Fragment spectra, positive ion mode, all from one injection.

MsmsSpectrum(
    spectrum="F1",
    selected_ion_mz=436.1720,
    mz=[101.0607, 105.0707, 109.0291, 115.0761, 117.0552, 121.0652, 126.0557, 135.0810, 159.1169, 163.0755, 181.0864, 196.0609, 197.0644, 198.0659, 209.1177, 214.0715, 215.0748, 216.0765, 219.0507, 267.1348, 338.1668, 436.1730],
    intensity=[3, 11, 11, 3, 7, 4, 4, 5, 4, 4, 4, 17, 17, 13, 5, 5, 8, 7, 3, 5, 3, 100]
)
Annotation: Ion formula probably C23H27NNaO6+. Another ion of the same compound would help confirm this. Retention 497 s.
Peaks: 101.0607 = C5H9O2+ | 105.0707 = C8H9+ | 109.0291 = C6H5O2+ | 115.0761 = C6H11O2+ | 117.0552 = C5H9O3+ | 121.0652 = C8H9O+ | 126.0557 = C6H8NO2+ | 135.0810 = C9H11O+ | 159.1169 = C12H15+ | 163.0755 = C10H11O2+ | 181.0864 = C10H13O3+ | 196.0609 = C9H10NO4+ | 198.0659 = C11H11NaO2+• | 209.1177 = C12H17O3+ | 214.0715 = C9H12NO5+ | 216.0765 = C11H13NaO3+• | 219.0507 = C9H10NNaO4+• | 436.1730 = C23H27NNaO6+ precursor

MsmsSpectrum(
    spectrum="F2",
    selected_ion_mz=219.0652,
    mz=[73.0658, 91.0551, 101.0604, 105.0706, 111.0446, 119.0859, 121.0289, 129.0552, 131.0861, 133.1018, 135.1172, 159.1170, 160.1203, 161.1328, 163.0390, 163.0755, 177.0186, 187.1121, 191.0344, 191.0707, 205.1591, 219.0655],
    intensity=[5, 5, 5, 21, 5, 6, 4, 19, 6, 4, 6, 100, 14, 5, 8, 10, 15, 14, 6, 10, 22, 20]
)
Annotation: Ion formula probably C12H11O4+. Much of the strong signal is not assigned to this ion. Retention 496 s.

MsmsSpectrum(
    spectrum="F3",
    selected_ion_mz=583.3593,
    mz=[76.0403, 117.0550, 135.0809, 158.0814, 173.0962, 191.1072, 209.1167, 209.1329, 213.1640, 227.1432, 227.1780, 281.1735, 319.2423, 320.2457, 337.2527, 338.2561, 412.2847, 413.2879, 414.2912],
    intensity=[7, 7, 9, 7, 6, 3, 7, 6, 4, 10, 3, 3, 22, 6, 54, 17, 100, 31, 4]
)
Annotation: Tentatively CC(CCC(=O)NCC(=O)O)C1CCC2C3C(O)CC4CC(OC(=O)CCC(=O)O)CCC4(C)C3CC(O)C12C (C30H47NO9, [M+NH4]+). Likely class: Steroids and steroid derivatives. Retention 497 s.
Structure candidates for C30H47NO9 [M+NH4]+, most likely first: CC(CCC(=O)NCC(=O)O)C1CCC2C3C(O)CC4CC(OC(=O)CCC(=O)O)CCC4(C)C3CC(O)C12C, p=0.57 | CC(CCC(=O)NCC(=O)O)C1CCC2C3C(O)CC4CC(O)CCC4(C)C3CC(OC(=O)CCC(=O)O)C12C (in silico), p=0.03 | something else, p=0.40
Peaks: 76.0403 = C2H6NO2+ | 117.0550 = C5H9O3+ | 135.0809 = C9H11O+ | 158.0814 = C7H12NO3+ | 173.0962 = C12H13O+ | 209.1329 = C16H17+ | 213.1640 = C16H21+ | 227.1432 = C16H19O+ | 319.2423 = C24H31+ | 412.2847 = C23H40O6+•

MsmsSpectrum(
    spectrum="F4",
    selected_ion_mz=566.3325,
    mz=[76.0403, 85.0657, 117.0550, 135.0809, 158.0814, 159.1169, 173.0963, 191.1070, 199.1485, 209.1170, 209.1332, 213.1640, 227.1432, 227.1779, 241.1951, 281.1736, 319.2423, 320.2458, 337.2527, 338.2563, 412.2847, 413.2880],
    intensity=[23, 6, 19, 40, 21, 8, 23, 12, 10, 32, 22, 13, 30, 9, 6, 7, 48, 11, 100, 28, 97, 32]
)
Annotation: [M+H]+ of C30H47NO9, probably CC(CCC(=O)NCC(=O)O)C1CCC2C3C(O)CC4CC(OC(=O)CCC(=O)O)CCC4(C)C3CC(O)C12C. Likely class: Steroids and steroid derivatives. Retention 497 s.
Structure candidates for C30H47NO9 [M+H]+, most likely first: CC(CCC(=O)NCC(=O)O)C1CCC2C3C(O)CC4CC(OC(=O)CCC(=O)O)CCC4(C)C3CC(O)C12C, p=0.71 | something else, p=0.29
Peaks: 76.0403 = C2H6NO2+ | 85.0657 = C5H9O+ | 117.0550 = C5H9O3+ | 135.0809 = C9H11O+ | 158.0814 = C7H12NO3+ from *C(C)CCC(=O)NCC(=O)O | 159.1169 = C12H15+ | 173.0963 = C12H13O+ | 191.1070 = C12H15O2+ | 199.1485 = C15H19+ | 209.1170 = C12H17O3+ | 209.1332 = C16H17+ | 213.1640 = C16H21+ | 227.1432 = C16H19O+ | 241.1951 = C18H25+ | 337.2527 = C24H33O+ | 412.2847 = C26H38NO3+ (loss of C4H10O6)

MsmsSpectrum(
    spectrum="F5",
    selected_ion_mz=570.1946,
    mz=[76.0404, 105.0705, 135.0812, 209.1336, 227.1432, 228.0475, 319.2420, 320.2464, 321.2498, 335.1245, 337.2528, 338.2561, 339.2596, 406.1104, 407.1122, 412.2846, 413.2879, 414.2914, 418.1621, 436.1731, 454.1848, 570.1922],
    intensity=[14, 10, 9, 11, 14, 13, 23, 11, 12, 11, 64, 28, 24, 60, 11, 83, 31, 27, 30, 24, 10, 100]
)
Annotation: By mass alone: 135.0812 C9H11O+, 105.0705 C8H9+. No formula scored well. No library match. Retention 500 s.

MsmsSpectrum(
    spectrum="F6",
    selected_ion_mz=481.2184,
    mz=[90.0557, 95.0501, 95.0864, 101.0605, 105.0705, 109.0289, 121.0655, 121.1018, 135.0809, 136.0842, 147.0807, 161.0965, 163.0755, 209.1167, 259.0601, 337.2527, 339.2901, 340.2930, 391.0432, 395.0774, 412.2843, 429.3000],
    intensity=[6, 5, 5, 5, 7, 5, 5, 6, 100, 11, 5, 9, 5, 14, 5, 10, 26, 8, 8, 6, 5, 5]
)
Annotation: By mass alone: 135.0809 C9H11O+, 121.1018 C9H13+, 121.0655 C8H9O+, 109.0289 C6H5O2+, 105.0705 C8H9+, 95.0864 C7H11+, 90.0557 C3H8NO2+. No formula scored well. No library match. Retention 496 s.

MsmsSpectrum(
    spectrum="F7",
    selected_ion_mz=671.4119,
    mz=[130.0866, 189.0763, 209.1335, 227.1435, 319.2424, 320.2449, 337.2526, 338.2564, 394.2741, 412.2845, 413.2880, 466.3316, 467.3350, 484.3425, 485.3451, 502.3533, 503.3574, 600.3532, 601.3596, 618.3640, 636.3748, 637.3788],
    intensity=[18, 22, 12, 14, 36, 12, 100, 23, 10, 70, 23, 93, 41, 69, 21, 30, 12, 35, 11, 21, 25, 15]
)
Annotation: Ion formula probably C34H59N2O11+. Another ion of the same compound would help confirm this. Retention 494 s.
Peaks: 130.0866 = C6H12NO2+ | 189.0763 = C8H13O5+ | 209.1335 = C16H17+ | 227.1435 = C16H19O+ | 319.2424 = C24H31+ | 337.2526 = C24H33O+ | 394.2741 = C23H38O5+• | 412.2845 = C23H40O6+• | 466.3316 = C27H46O6+• | 484.3425 = C27H48O7+• | 502.3533 = C30H48NO5+ (loss of C4H11NO6) | 600.3532 = C34H50NO8+ (loss of H9NO3) | 618.3640 = C34H52NO9+ (loss of 2 H2O + NH3) | 636.3748 = C34H54NO10+ (loss of H2O + NH3)

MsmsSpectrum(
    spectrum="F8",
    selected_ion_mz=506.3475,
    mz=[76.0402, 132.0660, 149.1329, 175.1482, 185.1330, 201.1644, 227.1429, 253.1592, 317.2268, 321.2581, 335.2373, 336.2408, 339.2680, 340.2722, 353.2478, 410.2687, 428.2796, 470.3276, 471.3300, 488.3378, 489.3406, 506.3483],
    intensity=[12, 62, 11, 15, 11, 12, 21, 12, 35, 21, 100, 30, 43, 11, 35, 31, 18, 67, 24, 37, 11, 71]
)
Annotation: Likely formula C29H47NO6 ([M+H]+, ion C29H48NO6+). Likely class: Steroids and steroid derivatives. Retention 495 s.
Peaks: 76.0402 = C2H6NO2+ | 132.0660 = C5H10NO3+ | 149.1329 = C11H17+ | 175.1482 = C13H19+ | 185.1330 = C14H17+ | 201.1644 = C15H21+ | 227.1429 = C16H19O+ | 253.1592 = C18H21O+ | 339.2680 = C24H35O+ (loss of C5H13NO5) | 410.2687 = C26H36NO3+ (loss of C3H12O3) | 428.2796 = C26H38NO4+ (loss of C3H10O2) | 470.3276 = C29H44NO4+ (loss of 2 H2O) | 488.3378 = C29H46NO5+ (loss of H2O) | 506.3483 = C29H48NO6+ precursor

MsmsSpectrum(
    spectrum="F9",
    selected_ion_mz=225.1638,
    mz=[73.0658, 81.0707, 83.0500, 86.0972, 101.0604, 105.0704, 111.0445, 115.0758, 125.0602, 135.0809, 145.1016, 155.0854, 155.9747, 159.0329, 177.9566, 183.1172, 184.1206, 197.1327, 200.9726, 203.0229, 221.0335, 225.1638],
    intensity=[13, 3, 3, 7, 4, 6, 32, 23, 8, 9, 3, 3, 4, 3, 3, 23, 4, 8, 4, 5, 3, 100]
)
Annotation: Mass differences fit C2H4 to 197.1327, C3H6 to 183.1172. By mass alone: 155.0854 C12H11+, 145.1016 C11H13+, 105.0704 C8H9+, 81.0707 C6H9+. No formula scored well. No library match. Retention 499 s.

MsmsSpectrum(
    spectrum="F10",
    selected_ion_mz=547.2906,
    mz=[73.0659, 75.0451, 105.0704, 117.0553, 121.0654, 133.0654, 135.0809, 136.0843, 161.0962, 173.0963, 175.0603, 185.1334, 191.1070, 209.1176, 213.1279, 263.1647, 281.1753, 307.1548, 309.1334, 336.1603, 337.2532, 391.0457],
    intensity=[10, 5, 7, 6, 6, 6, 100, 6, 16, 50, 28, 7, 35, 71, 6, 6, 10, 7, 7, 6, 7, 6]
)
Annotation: Ion formula probably C30H43O9+. Another ion of the same compound would help confirm this. Retention 493 s.
Peaks: 73.0659 = C4H9O+ | 75.0451 = C3H7O2+ | 105.0704 = C8H9+ | 117.0553 = C5H9O3+ | 121.0654 = C8H9O+ | 133.0654 = C9H9O+ | 135.0809 = C9H11O+ | 161.0962 = C11H13O+ | 173.0963 = C12H13O+ | 175.0603 = C7H11O5+ | 185.1334 = C14H17+ | 191.1070 = C12H15O2+ | 209.1176 = C12H17O3+ | 213.1279 = C15H17O+ | 263.1647 = C16H23O3+ | 281.1753 = C16H25O4+ | 307.1548 = C17H23O5+ | 309.1334 = C16H21O6+ | 337.2532 = C24H33O+

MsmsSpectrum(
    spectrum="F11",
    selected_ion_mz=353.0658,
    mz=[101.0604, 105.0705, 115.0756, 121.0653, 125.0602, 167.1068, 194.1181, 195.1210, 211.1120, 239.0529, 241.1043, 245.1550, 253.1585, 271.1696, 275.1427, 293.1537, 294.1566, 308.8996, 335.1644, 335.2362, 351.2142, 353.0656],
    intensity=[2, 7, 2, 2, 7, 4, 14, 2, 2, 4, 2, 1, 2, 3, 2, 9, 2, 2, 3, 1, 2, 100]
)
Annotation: By mass alone: 125.0602 C7H9O2+, 121.0653 C8H9O+, 105.0705 C8H9+, 101.0604 C5H9O2+. No formula scored well. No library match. Retention 499 s.

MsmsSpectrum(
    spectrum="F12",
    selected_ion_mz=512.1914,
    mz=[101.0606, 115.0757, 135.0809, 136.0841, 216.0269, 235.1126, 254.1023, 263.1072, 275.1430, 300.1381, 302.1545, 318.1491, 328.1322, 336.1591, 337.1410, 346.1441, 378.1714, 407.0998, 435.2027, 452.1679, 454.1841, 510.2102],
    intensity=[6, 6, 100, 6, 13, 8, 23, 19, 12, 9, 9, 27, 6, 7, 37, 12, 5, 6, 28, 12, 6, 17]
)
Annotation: Ion formula probably C27H30NO9+. Another ion of the same compound would help confirm this. Retention 500 s.
Peaks: 101.0606 = C5H9O2+ | 115.0757 = C6H11O2+ | 135.0809 = C9H11O+ | 216.0269 = C8H8O7+• | 235.1126 = C17H15O+ | 254.1023 = C12H16NO5+ | 263.1072 = C18H15O2+ | 275.1430 = C20H19O+ | 300.1381 = C21H18NO+ | 302.1545 = C21H20NO+ | 318.1491 = C21H20NO2+ (loss of C6H10O7) | 336.1591 = C21H22NO3+ (loss of C6H8O6) | 346.1441 = C22H20NO3+ (loss of C5H10O6) | 378.1714 = C23H24NO4+ (loss of C4H6O5)

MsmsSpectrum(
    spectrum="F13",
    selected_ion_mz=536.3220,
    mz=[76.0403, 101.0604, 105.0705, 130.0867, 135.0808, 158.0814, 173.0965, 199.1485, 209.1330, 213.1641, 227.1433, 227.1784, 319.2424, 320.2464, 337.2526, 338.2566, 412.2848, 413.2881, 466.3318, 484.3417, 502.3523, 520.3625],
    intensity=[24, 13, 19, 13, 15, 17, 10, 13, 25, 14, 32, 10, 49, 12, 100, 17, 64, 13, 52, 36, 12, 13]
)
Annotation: By mass alone: 135.0808 C9H11O+, 130.0867 C6H12NO2+, 105.0705 C8H9+, 101.0604 C5H9O2+, 76.0403 C2H6NO2+. No formula scored well. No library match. Retention 500 s.

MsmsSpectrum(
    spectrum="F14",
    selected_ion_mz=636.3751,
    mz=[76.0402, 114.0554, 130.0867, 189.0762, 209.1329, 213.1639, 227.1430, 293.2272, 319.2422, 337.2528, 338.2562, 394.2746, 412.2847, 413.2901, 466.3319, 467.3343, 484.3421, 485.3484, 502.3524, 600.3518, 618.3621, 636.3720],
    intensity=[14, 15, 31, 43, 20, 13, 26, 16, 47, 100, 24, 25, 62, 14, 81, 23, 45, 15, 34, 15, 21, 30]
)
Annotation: Ion formula probably C34H54NO10+. Another ion of the same compound would help confirm this. Retention 493 s.
Peaks: 76.0402 = C2H6NO2+ | 114.0554 = C5H8NO2+ | 130.0867 = C6H12NO2+ | 189.0762 = C8H13O5+ | 209.1329 = C16H17+ | 213.1639 = C16H21+ | 227.1430 = C16H19O+ | 293.2272 = C22H29+ | 319.2422 = C24H31+ | 337.2528 = C24H33O+ | 394.2746 = C26H36NO2+ | 412.2847 = C26H38NO3+ | 466.3319 = C30H44NO3+ (loss of C4H10O7) | 484.3421 = C30H46NO4+ (loss of C4H8O6) | 502.3524 = C30H48NO5+ (loss of C4H6O5) | 636.3720 = C34H54NO10+ precursor

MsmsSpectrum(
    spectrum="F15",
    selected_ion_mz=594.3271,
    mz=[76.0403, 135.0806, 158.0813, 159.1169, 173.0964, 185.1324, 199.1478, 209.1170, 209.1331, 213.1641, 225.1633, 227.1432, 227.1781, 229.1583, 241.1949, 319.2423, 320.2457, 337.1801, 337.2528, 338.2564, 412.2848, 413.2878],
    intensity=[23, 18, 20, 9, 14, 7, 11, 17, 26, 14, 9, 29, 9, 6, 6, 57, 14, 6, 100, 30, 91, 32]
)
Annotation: By mass alone: 159.1169 C12H15+, 76.0403 C2H6NO2+. No formula scored well. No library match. Retention 495 s.

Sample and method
Species: Fusarium fujikuroi
Instrument: Q Exactive
Study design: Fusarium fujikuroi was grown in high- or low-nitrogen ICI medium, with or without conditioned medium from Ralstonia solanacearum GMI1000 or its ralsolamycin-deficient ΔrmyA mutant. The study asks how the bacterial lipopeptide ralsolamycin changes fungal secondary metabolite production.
Sample metadata: material: culture extract; treatment: unconditioned medium control; medium: low-nitrogen ICI medium (6 mM NH4NO3)
Study: Fusarium
Repository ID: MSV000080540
